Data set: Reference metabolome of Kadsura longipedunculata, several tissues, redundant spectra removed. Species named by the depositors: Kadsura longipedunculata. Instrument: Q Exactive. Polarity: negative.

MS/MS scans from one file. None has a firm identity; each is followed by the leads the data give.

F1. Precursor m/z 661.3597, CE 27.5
{"moz": [59.013, 61.987, 71.013, 89.023, 101.023, 113.023, 119.034, 179.055, 379.265, 423.254, 424.258, 463.343, 481.295, 499.305], "intensity": [31, 6, 32, 43, 13, 8, 6, 10, 22, 100, 16, 9, 12, 27], "annotation": ["", "", "", "", "", "", "", "", "C26H35O2-", "C27H35O4-", "", "C28H47O5-", "C30H41O5-", "C30H43O6-"]}
Assignment: Ion C36H53O11-, likely [M-H]- of C36H54O11; structure open. (p = 0.84)

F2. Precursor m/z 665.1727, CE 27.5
{"moz": [85.028, 119.049, 163.039, 191.055, 192.059, 311.077, 353.088], "intensity": [6, 6, 10, 100, 4, 5, 21], "annotation": ["", "", "", "C7H11O6-", "", "C14H15O8-", "C16H17O9-"]}
Assignment: Ion C30H33O17-, likely [M-H]- of C30H34O17; structure open. (p = 0.82)

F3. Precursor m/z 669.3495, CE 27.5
{"moz": [59.013, 83.049, 195.139, 205.123, 209.118, 210.121, 223.134, 224.137, 227.129, 253.093, 459.223], "intensity": [6, 4, 10, 9, 84, 5, 100, 6, 13, 11, 9], "annotation": ["", "", "C12H19O2-", "C13H17O2-", "C12H17O3-", "", "C13H19O3-", "", "C12H19O4-", "C9H17O8-", "C22H35O10-"]}
Assignment: Ion formula probably C34H53O13-. (p = 0.56)

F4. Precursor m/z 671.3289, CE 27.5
{"moz": [59.013, 71.012, 83.049, 109.065, 163.112, 207.102, 209.118, 225.113, 227.128, 253.093, 461.202, 635.308, 653.318, 671.328], "intensity": [8, 7, 7, 17, 14, 52, 100, 35, 15, 9, 11, 8, 15, 22], "annotation": ["", "", "", "", "C11H15O-", "C12H15O3-", "C12H17O3-", "C12H17O4-", "C12H19O4-", "C9H17O8-", "C21H33O11-", "C33H47O12-", "C33H49O13-", "C33H51O14- precursor"]}
Assignment: Ion C33H51O14-, likely [M-H]- of C33H52O14; structure open. (p = 0.81)

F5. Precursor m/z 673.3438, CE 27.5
{"moz": [83.049, 209.118, 210.121, 227.128, 253.093], "intensity": [4, 100, 6, 14, 6], "annotation": ["", "C12H17O3-", "", "C12H19O4-", "C9H17O8-"]}
Assignment: Probably MGDG 24:4;O4, C33H54O14, as [M-H]-. (p = 0.75)

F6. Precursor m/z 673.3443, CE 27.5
{"moz": [59.013, 71.013, 101.023, 171.102, 183.139, 199.133, 207.102, 209.118, 211.133, 225.113, 227.129, 253.093, 463.217, 673.342], "intensity": [12, 47, 10, 10, 11, 25, 23, 75, 100, 19, 74, 15, 12, 20], "annotation": ["", "", "", "C9H15O3-", "C11H19O2-", "C11H19O3-", "C12H15O3-", "C12H17O3-", "C12H19O3-", "C12H17O4-", "C12H19O4-", "C9H17O8-", "C21H35O11-", "C33H53O14- precursor"]}
Assignment: Tentatively the lipid MGDG 24:4;O4 (C33H54O14, [M-H]-). (p = 0.51)

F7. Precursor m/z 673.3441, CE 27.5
{"moz": [59.013, 71.013, 109.065, 163.112, 171.102, 199.133, 201.113, 207.102, 209.118, 211.133, 225.113, 227.129, 253.093, 673.343], "intensity": [11, 40, 11, 11, 15, 17, 13, 30, 100, 54, 26, 50, 13, 17], "annotation": ["", "", "", "C11H15O-", "C9H15O3-", "C11H19O3-", "C10H17O4-", "C12H15O3-", "C12H17O3-", "C12H19O3-", "C12H17O4-", "C12H19O4-", "C9H17O8-", "C33H53O14- precursor"]}
Assignment: Tentatively the lipid MGDG 24:4;O4 (C33H54O14, [M-H]-). (p = 0.51)

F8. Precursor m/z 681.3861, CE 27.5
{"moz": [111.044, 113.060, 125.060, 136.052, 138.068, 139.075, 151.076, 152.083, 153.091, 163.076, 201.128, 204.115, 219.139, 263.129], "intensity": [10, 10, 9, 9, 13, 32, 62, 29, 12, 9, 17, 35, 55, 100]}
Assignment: By mass alone: 138.068 C6H8N3O-. Ranked ion formulas (unconfirmed): C37H53N4O8- 0.08.

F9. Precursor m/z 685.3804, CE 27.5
{"moz": [150.068, 163.076, 164.084, 179.107, 341.231, 343.214, 476.314, 477.322, 504.310, 505.316, 522.321, 523.328, 524.330, 685.380], "intensity": [25, 7, 4, 13, 2, 4, 2, 5, 4, 2, 7, 20, 3, 100], "annotation": ["C9H10O2-•", "C10H11O2-", "C10H12O2-•", "C11H15O2-", "", "C18H31O6-", "", "C28H45O6-", "C29H44O7-•", "C29H45O7-", "C29H46O8-•", "C29H47O8-", "", "C35H57O13- precursor"]}
Assignment: Ion formula probably C35H57O13-. (p = 0.81)

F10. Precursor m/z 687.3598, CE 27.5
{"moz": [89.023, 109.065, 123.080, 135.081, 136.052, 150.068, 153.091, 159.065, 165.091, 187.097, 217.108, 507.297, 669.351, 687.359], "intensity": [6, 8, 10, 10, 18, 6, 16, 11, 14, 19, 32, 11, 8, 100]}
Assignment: Mass differences fit H2O to 669.351, C6H12O6 to 507.297. Ranked ion formulas (unconfirmed): C35H51N4O10- 0.20.

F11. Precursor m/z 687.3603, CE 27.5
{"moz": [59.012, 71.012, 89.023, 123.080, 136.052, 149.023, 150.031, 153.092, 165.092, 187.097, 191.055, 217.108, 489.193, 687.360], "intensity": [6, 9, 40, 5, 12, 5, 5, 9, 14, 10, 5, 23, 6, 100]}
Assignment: By mass alone: 150.031 C6H4N3O2-. Ranked ion formulas (unconfirmed): C35H51N4O10- 0.10.

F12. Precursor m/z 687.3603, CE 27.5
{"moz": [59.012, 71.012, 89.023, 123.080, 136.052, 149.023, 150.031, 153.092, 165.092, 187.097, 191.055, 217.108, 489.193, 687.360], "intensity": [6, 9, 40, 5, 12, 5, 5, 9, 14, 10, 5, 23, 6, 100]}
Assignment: By mass alone: 150.031 C6H4N3O2-. Ranked ion formulas (unconfirmed): C35H51N4O10- 0.10.

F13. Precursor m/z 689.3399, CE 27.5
{"moz": [59.013, 71.013, 83.049, 101.023, 163.112, 171.102, 201.113, 207.102, 209.118, 210.121, 225.113, 227.128, 253.093, 689.339], "intensity": [8, 42, 5, 5, 8, 36, 17, 12, 100, 7, 27, 12, 12, 9], "annotation": ["", "", "", "C4H5O3-", "C11H15O-", "C9H15O3-", "C10H17O4-", "C12H15O3-", "C12H17O3-", "", "C12H17O4-", "C12H19O4-", "C9H17O8-", "C33H53O15- precursor"]}
Assignment: Ion formula probably C33H53O15-. (p = 0.81)

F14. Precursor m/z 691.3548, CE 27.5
{"moz": [83.049, 201.113, 209.118, 210.121, 227.128, 253.093], "intensity": [4, 23, 100, 7, 16, 9], "annotation": ["", "C10H17O4-", "C12H17O3-", "", "C12H19O4-", "C9H17O8-"]}
Assignment: Ion formula probably C33H55O15-. (p = 0.51)

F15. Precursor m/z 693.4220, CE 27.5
{"moz": [169.123, 197.118, 198.122, 253.093, 277.217, 278.220], "intensity": [7, 100, 6, 9, 76, 8], "annotation": ["C10H17O2-", "C11H17O3-", "", "C9H17O8-", "C18H29O2-", ""]}
Assignment: Ion formula probably C38H61O11-. (p = 0.51)

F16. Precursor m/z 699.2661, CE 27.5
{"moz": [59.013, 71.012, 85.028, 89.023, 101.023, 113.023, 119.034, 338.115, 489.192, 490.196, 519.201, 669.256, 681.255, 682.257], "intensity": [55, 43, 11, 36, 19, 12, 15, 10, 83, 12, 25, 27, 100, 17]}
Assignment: Mass differences fit H2O to 681.255, CH2O to 669.256. Ranked ion formulas (unconfirmed): C37H39N4O10- 0.19.

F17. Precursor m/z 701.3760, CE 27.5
{"moz": [59.012, 61.987, 70.031, 83.049, 171.102, 195.139, 205.122, 209.118, 210.121, 223.134, 224.136, 227.128, 253.092, 459.222], "intensity": [5, 26, 6, 5, 5, 9, 7, 100, 6, 72, 6, 15, 9, 9], "annotation": ["", "", "", "", "C9H15O3-", "C12H19O2-", "", "C12H17O3-", "", "C13H19O3-", "", "C12H19O4-", "C9H17O8-", "C22H35O10-"]}
Assignment: Ion formula probably C35H57O14-. (p = 0.63)

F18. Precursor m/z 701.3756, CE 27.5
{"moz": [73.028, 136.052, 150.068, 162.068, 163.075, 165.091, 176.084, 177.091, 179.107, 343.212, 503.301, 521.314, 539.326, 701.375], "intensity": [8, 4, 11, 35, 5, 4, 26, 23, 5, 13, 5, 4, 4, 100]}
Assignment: Mass differences fit C6H12O6 to 521.314.

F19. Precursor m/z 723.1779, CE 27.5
{"moz": [85.028, 93.033, 123.044, 177.018, 191.055, 192.059, 353.088, 369.082], "intensity": [6, 5, 5, 6, 100, 6, 10, 4], "annotation": ["", "", "", "C9H5O4-", "C7H11O6-", "", "C16H17O9-", "C16H17O10-"]}
Assignment: [M-H]- of C32H36O19; a weak lead is O=C(C=Cc1ccc(OC(C(=O)OC2CC(O)(C(=O)O)CC(O)C2O)C(O)c2ccc(O)c(O)c2)c(O)c1)OC1CC(O)(C(=O)O)CC(O)C1O or something close to it. Class: Organooxygen compounds. (p = 0.51).
Candidates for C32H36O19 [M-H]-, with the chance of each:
  O=C(C=Cc1ccc(OC(C(=O)OC2CC(O)(C(=O)O)CC(O)C2O)C(O)c2ccc(O)c(O)c2)c(O)c1)OC1CC(O)(C(=O)O)CC(O)C1O (0.24)
  none of these (0.76)

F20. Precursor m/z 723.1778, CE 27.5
{"moz": [85.028, 87.008, 93.033, 123.044, 133.029, 173.045, 177.018, 191.055, 192.059, 195.029, 351.073, 353.087, 369.082], "intensity": [7, 7, 26, 32, 11, 18, 14, 100, 6, 9, 5, 4, 34], "annotation": ["", "", "", "C7H7O2-", "C8H5O2-", "C7H9O5-", "C9H5O4-", "C7H11O6-", "", "C9H7O5-", "C16H15O9-", "C16H17O9-", "C16H17O10-"]}
Assignment: [M-H]- of C32H36O19; a weak lead is O=C(C=Cc1ccc(OC(C(=O)OC2CC(O)(C(=O)O)CC(O)C2O)C(O)c2ccc(O)c(O)c2)c(O)c1)OC1CC(O)(C(=O)O)CC(O)C1O or something close to it. Class: Organooxygen compounds. (p = 0.51).
Candidates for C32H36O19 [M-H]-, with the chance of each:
  O=C(C=Cc1ccc(OC(C(=O)OC2CC(O)(C(=O)O)CC(O)C2O)C(O)c2ccc(O)c(O)c2)c(O)c1)OC1CC(O)(C(=O)O)CC(O)C1O (0.24)
  none of these (0.76)

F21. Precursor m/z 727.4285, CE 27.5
{"moz": [59.013, 71.013, 169.123, 171.102, 172.105, 213.112, 253.092, 277.218, 278.221, 467.212, 709.419, 727.428], "intensity": [37, 4, 29, 93, 4, 5, 5, 34, 6, 4, 5, 100], "annotation": ["", "", "C10H17O2-", "C9H15O3-", "", "C11H17O4-", "", "C18H29O2-", "", "", "C38H61O12-", "C38H63O13- precursor"]}
Assignment: Ion C38H63O13-, likely [M-H]- of C38H64O13; structure open. (p = 0.78)

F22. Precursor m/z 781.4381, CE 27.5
{"moz": [59.013, 97.028, 99.008, 163.112, 181.123, 207.102, 225.113, 226.116, 243.124, 277.217, 278.221, 461.203, 721.417, 722.422], "intensity": [15, 6, 10, 8, 17, 48, 100, 6, 11, 81, 7, 40, 27, 5], "annotation": ["", "", "", "C11H15O-", "C11H17O2-", "C12H15O3-", "C12H17O4-", "", "C12H19O5-", "C18H29O2-", "", "C21H33O11-", "C39H61O12-", ""]}
Assignment: Ion formula probably C41H65O14-. (p = 0.58)

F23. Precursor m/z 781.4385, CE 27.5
{"moz": [59.013, 61.987, 71.013, 78.958, 80.964, 109.065, 163.112, 207.102, 225.007, 225.113, 253.093, 277.217, 278.221, 721.417], "intensity": [14, 8, 7, 7, 20, 15, 8, 54, 7, 16, 11, 100, 11, 24], "annotation": ["", "", "", "", "", "", "C11H15O-", "C12H15O3-", "", "C12H17O4-", "C9H17O8-", "C18H29O2-", "", "C39H61O12-"]}
Assignment: Ion formula probably C41H65O14-. (p = 0.58)

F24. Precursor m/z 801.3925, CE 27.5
{"moz": [59.013, 61.987, 71.013, 89.023, 101.023, 171.102, 209.118, 211.133, 233.154, 397.136, 403.250, 421.259, 783.381, 801.392], "intensity": [69, 93, 52, 44, 39, 56, 33, 35, 51, 33, 52, 30, 88, 100], "annotation": ["", "", "", "", "", "C9H15O3-", "C12H17O3-", "C12H19O3-", "C15H21O2-", "C15H25O12-", "C24H35O5-", "C24H37O6-", "C39H59O16-", "C39H61O17- precursor"]}
Assignment: Ion formula probably C39H61O17-. (p = 0.56)

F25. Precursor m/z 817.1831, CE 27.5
{"moz": [85.028, 135.044, 151.003, 178.998, 191.055, 255.030, 271.025, 300.027, 301.035, 353.087, 463.088, 464.091, 817.183], "intensity": [6, 4, 10, 5, 100, 13, 25, 52, 33, 15, 77, 8, 5], "annotation": ["", "C8H7O2-", "", "", "C7H11O6-", "", "", "C15H8O7-•", "C15H9O7-", "C16H17O9-", "C21H19O12-", "", "C37H37O21- precursor"]}
Assignment: Ion formula probably C37H37O21-. (p = 0.50)

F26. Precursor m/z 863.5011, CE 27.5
{"moz": [71.013, 87.008, 89.023, 101.023, 113.023, 125.023, 209.118, 210.121, 227.128, 235.082, 255.233, 379.125, 397.135, 415.146], "intensity": [16, 5, 14, 13, 7, 5, 100, 6, 12, 5, 55, 7, 36, 8], "annotation": ["", "", "", "", "", "", "C12H17O3-", "", "C12H19O4-", "C9H15O7-", "C16H31O2-", "C15H23O11-", "C15H25O12-", "C15H27O13-"]}
Assignment: Ion formula probably C43H75O17-. (p = 0.62)

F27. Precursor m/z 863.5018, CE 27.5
{"moz": [71.013, 83.049, 89.023, 101.023, 113.023, 125.024, 209.118, 210.121, 227.129, 255.233, 256.237, 379.125, 397.136, 415.146], "intensity": [15, 5, 12, 11, 7, 6, 100, 6, 17, 42, 5, 6, 32, 7], "annotation": ["", "", "", "", "C5H5O3-", "C6H5O3-", "C12H17O3-", "", "C12H19O4-", "C16H31O2-", "", "C15H23O11-", "C15H25O12-", "C15H27O13-"]}
Assignment: Ion formula probably C43H75O17-. (p = 0.62)

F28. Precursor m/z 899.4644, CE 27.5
{"moz": [71.013, 72.992, 75.007, 87.008, 101.023, 115.003, 171.102, 175.024, 197.118, 277.217, 285.134, 781.438, 782.442, 899.464], "intensity": [35, 11, 37, 38, 12, 60, 26, 100, 54, 69, 11, 57, 13, 74], "annotation": ["", "", "", "", "", "", "C9H15O3-", "C6H7O6-", "C11H17O3-", "C18H29O2-", "C14H21O6-", "C41H65O14-", "", "C45H71O18- precursor"]}
Assignment: Ion formula probably C45H71O18-. (p = 0.59)

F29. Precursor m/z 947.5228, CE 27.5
{"moz": [71.013, 89.023, 101.023, 113.023, 125.023, 169.123, 197.118, 198.122, 277.217, 379.124, 397.135, 415.147, 577.250, 595.261], "intensity": [15, 14, 12, 7, 6, 7, 100, 4, 51, 12, 38, 7, 9, 8], "annotation": ["", "", "", "", "C6H5O3-", "C10H17O2-", "C11H17O3-", "", "C18H29O2-", "C15H23O11-", "C15H25O12-", "C15H27O13-", "C26H41O14-", "C26H43O15-"]}
Assignment: Ion formula probably C47H79O19-. (p = 0.78)

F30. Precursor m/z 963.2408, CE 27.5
{"moz": [151.003, 178.998, 214.026, 270.017, 271.025, 287.020, 316.022, 317.028, 625.141, 626.144], "intensity": [5, 4, 4, 5, 27, 15, 100, 18, 85, 12], "annotation": ["", "", "", "", "", "", "C15H8O8-•", "", "C27H29O17-", ""]}
Assignment: Ion C43H47O25-, likely [M-H]- of C43H48O25; structure open. Class: Flavonoids. (p = 0.89)
